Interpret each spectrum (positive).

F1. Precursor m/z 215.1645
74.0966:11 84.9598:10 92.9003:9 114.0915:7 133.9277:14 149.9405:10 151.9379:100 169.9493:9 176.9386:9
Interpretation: Likely inorganic or metal-containing ion. Eluted at 4.7 min.

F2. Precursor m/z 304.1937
61.0075:5 67.0545:6[C5H7+] 69.0700:9[C5H9+] 76.0216:6[C2H6NS+] 81.0698:8[C6H9+] 83.0858:7[C6H11+] 84.9597:8 86.0074:5 88.8604:5 91.9121:7 95.0854:23[C7H11+] 97.1011:6[C7H13+] 109.1012:11[C8H13+ (loss of C7H17NO3S)] 122.0268:78[C3H8NO2S+ (loss of C12H22O)] 183.1741:21[C12H23O+ (loss of C3H7NO2S)] 194.2200:5 215.1465:100[C12H23OS+ (loss of C3H7NO2)]
Interpretation: C15H30NO3S+; most likely C15H29NO3S as [M+H]+. No structure assigned. Eluted at 4.7 min.
Candidates for C15H29NO3S [M+H]+, with the chance of each: 2-(dodecanoylamino)-3-sulfanylpropanoic acid, CCCCCCCCCCCC(=O)NC(CS)C(=O)O, p=49% | not listed, p=51%

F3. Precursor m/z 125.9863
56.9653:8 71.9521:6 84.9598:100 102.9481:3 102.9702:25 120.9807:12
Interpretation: Probably not a sample metabolite as such: calcium adduct ion, CaC3H4NO2+. Eluted at 4.7 min.

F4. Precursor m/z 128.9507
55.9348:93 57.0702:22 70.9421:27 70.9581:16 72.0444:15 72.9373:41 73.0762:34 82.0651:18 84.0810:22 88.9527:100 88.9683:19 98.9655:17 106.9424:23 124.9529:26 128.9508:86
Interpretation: Likely inorganic or metal-containing ion. Eluted at 4.6 min.

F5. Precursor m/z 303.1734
57.0703:10[C4H9+] 69.0701:30[C5H9+] 81.0700:24[C6H9+] 83.0856:10[C6H11+] 84.0448:6[C4H6NO+] 84.9595:10 87.0262:11[C4H7S+] 101.0419:8[C5H9S+] 112.0386:6[C5H6NO2+ (loss of C9H21NOS)] 116.0162:12[C4H6NOS+ (loss of C10H21NO2)] 116.0529:27[C5H10NS+ (loss of C9H17NO3)] 130.0497:21[C5H8NO3+ (loss of C9H19NS)] 142.1588:51[C9H20N+ (loss of C5H7NO3S)] 144.0114:8[C5H6NO2S+ (loss of C9H21NO)] 154.1589:8[C10H20N+ (loss of C4H7NO3S)] 157.1043:7[C9H17S+ (loss of C5H10N2O3)] 162.0222:26[C5H8NO3S+ (loss of C9H19N)] 183.1201:9[C11H19S+ (loss of C3H8N2O3)] 200.1464:100[C11H22NS+ (loss of C3H5NO3)] 200.1645:79[C11H22NO2+ (loss of C3H5NOS)] 229.2254:5 241.0043:5 256.8815:10 286.1470:48[C14H24NO3S+ (loss of NH3)] 296.9615:5 303.1731:78[C14H27N2O3S+ (precursor)]
Interpretation: Likely 2-[(2-octyl-1,3-thiazolidine-4-carbonyl)amino]acetic acid, CCCCCCCCC1NC(C(=O)NCC(=O)O)CS1 or a close isomer (C14H26N2O3S, [M+H]+). Class: Carboxylic acids and derivatives. Eluted at 4.8 min.
Candidates for C14H26N2O3S [M+H]+, with the chance of each: 2-[(2-octyl-1,3-thiazolidine-4-carbonyl)amino]acetic acid, CCCCCCCCC1NC(C(=O)NCC(=O)O)CS1, p=72% | not listed, p=28%

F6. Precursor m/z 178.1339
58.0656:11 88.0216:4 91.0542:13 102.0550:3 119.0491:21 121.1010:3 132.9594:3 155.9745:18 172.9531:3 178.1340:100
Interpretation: Ion formula probably C10H16N3+. The call may need more than this one scan. Eluted at 4.6 min.

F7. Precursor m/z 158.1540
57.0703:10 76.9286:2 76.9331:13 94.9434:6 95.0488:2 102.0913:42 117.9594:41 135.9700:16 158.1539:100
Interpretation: C9H20NO+; most likely C9H19NO as [M+H]+. No structure assigned. Eluted at 4.8 min.

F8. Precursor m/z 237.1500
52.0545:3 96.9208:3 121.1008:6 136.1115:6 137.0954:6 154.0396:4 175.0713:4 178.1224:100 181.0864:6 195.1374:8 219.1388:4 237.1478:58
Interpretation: Low-mass fragments fit 121.1008 C9H13+. Eluted at 4.7 min.

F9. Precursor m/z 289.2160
81.0706:4 90.9767:24 95.0856:4[C7H11+ (loss of C12H18O2)] 97.0649:100[C6H9O+ (loss of C13H20O)] 109.0648:74[C7H9O+ (loss of C12H20O)] 166.7911:4 178.8769:5 220.9351:6 253.1945:6[C19H25+ (loss of 2 H2O)] 271.2046:6[C19H27O+ (loss of H2O)] 289.2158:88[C19H29O2+ (precursor)]
Interpretation: Likely Testosterone, CC12CCC(=O)C=C1CCC1C2CCC2(C)C(O)CCC12 (C19H28O2, [M+H]+). Class: Steroids and steroid derivatives. Eluted at 4.8 min.
Candidates for C19H28O2 [M+H]+, with the chance of each: Testosterone, CC12CCC(=O)C=C1CCC1C2CCC2(C)C(O)CCC12, p=73% | CC12CCC(=O)C=C1CCC1C3CCCC3(CO)CCC12, p=4% | Benorterone, CC12CCC(=O)C=C1CC1C2CCC2(C)C1CCC2(C)O, p=3% | not listed, p=20%

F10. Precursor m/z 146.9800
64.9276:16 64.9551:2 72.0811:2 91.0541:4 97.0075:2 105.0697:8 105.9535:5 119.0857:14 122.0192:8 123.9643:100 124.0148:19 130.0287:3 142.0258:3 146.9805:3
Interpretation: Likely inorganic or metal-containing ion. A better scan would help confirm this. Eluted at 4.6 min.

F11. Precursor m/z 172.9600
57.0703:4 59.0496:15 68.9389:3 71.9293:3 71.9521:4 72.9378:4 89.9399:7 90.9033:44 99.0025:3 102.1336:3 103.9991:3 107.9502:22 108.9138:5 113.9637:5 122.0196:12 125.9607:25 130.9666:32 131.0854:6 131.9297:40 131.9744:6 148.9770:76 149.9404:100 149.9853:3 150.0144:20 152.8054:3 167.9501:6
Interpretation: Likely inorganic or metal-containing ion. Eluted at 4.7 min.

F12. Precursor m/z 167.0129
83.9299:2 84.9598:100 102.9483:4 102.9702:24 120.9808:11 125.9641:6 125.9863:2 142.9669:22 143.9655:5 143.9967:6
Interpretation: Likely inorganic or metal-containing ion. Eluted at 4.9 min.

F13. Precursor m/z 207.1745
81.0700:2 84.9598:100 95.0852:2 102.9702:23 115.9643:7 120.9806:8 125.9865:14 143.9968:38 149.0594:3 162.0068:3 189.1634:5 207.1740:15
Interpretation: Ion formula probably C14H23O+. A better scan would help confirm this. Some main peaks are unassigned, so the spectrum may be mixed. Eluted at 4.6 min.

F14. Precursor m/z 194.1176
57.0702:2 58.0656:20[C3H8N+ (loss of C8H8O2)] 70.9420:3 71.9521:18 107.0488:3[C7H7O+ (loss of C4H9NO)] 109.1011:3[C8H13+ (loss of C3H3NO2)] 111.9682:16 112.9663:2 112.9784:5 129.9788:9 130.9888:11 135.0440:59[C8H7O2+ (loss of C3H9N)] 136.0473:3 148.9766:3 149.1322:1 194.1173:100[C11H16NO2+ (precursor)]
Interpretation: C11H16NO2+; most likely C11H16NO2 as [M]+. No structure assigned. Eluted at 4.8 min.
Candidates for C11H16NO2 [M]+, with the chance of each: (4-carboxyphenyl)methyl-trimethylazanium, C[N+](C)(C)Cc1ccc(C(=O)O)cc1, p=48% | (3-carboxyphenyl)methyl-trimethylazanium, C[N+](C)(C)Cc1cccc(C(=O)O)c1, p=3% | not listed, p=49%

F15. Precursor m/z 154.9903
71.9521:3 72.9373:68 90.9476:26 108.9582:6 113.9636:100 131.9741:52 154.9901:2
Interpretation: Likely inorganic or metal-containing ion. Eluted at 4.7 min.

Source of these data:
Species: Homo sapiens
Acquired on: Q Exactive
Study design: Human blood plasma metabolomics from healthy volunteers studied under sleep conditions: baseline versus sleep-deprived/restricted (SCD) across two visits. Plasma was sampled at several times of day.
Clinical group: healthy baseline
Material: blood plasma
Time: Visit2
Method: C18 positive mode Q Exactive
Extract: methanol-water (4:1)
Sampling clock time: 8:05
Project: ONR Primary - Human-Plasma
